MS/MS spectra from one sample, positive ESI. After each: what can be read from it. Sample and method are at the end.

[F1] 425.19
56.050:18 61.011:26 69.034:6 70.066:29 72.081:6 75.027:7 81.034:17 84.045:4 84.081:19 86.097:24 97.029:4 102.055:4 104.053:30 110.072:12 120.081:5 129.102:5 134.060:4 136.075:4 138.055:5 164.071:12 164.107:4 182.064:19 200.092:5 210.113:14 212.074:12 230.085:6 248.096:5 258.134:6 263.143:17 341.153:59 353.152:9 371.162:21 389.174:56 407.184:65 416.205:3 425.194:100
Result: Unassigned. Retention 101 s.

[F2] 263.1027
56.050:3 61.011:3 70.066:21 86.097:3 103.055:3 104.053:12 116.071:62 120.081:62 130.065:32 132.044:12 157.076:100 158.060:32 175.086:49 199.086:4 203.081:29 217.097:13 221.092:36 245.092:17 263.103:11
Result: Not annotated. Retention 106 s.

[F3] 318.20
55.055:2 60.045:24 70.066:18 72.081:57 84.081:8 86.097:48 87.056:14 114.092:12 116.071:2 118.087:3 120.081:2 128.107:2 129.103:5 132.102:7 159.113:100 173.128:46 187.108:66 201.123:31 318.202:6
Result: No confident match or formula. Retention 108 s.

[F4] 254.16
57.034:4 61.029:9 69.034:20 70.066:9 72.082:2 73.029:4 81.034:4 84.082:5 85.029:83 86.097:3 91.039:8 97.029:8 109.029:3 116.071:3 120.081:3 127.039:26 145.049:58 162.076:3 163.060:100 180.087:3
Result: Unassigned. Retention 103 s.

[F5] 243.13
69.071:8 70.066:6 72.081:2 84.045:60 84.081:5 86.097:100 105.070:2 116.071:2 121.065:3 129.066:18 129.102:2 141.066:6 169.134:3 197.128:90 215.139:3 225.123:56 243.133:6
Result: No confident match or formula. Retention 103 s.

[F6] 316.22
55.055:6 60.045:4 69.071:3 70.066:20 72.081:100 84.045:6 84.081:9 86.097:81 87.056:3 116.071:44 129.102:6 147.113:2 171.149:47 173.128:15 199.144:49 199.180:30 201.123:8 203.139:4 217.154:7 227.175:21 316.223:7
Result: No annotation. Retention 103 s.

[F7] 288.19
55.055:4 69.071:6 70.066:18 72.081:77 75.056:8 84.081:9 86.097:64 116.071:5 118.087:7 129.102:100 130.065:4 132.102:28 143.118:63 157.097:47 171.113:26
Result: Unassigned. Retention 103 s.

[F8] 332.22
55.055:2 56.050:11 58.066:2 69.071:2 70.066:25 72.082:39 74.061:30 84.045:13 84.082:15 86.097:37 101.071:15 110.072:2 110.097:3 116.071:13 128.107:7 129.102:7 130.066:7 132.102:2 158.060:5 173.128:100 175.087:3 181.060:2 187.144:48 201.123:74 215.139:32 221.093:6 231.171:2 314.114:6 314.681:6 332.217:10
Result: Unknown. Retention 108 s.

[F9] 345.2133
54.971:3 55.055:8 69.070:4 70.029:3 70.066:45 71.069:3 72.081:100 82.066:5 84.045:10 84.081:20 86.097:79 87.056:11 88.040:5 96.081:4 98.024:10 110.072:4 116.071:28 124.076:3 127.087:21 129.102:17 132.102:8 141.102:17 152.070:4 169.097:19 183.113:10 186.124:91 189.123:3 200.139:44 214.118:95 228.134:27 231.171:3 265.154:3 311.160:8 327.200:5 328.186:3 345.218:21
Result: No annotation. Retention 107 s.

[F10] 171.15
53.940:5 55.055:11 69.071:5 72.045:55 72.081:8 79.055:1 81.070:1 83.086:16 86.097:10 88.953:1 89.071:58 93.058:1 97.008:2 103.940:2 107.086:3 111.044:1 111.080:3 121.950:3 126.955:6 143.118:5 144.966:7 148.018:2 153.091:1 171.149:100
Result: Unassigned. Retention 106 s.

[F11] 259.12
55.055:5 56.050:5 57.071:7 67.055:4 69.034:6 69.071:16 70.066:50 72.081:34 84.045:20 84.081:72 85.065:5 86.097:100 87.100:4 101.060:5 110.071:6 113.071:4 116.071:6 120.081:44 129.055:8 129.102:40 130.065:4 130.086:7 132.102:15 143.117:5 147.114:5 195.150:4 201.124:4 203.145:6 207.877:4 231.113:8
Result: Unknown. Retention 107 s.

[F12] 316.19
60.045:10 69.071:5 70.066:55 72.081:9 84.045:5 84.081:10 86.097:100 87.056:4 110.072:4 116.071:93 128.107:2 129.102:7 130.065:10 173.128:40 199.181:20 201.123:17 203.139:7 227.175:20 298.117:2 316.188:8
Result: No confident match or formula. Retention 100 s.

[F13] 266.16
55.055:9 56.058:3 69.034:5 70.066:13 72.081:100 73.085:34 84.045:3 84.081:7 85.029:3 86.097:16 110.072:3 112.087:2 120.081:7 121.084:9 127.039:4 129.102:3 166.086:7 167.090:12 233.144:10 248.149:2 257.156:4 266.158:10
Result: No annotation. Retention 103 s.

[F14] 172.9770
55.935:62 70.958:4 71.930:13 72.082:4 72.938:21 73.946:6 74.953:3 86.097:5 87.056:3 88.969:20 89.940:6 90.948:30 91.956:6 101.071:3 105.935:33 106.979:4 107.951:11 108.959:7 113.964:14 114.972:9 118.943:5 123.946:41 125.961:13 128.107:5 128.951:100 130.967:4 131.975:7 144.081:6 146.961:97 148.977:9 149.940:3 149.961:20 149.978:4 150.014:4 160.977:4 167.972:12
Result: Likely inorganic or metal-containing ion. Retention 107 s.

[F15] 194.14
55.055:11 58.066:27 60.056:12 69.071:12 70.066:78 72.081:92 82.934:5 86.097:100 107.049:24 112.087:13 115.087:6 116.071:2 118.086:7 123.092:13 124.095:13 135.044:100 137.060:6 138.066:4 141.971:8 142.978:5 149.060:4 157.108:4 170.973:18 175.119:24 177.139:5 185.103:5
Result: No confident match or formula. Retention 99 s.

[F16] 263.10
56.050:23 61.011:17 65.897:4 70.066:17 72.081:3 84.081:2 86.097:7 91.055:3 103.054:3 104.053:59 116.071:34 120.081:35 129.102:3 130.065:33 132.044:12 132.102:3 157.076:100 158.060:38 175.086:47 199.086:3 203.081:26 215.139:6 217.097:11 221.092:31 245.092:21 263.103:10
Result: Not annotated. Retention 102 s.

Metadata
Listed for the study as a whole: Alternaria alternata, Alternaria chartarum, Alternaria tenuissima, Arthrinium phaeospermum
Mass spectrometer: Q Exactive Plus
Preparation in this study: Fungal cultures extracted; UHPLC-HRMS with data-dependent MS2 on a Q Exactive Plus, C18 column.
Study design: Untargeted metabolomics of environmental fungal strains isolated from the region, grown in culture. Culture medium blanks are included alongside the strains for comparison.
Method: UHPLC-HRMS ddMS2 C18 Q Exactive Plus
Data set: environmental fungi dataset 01
Keywords: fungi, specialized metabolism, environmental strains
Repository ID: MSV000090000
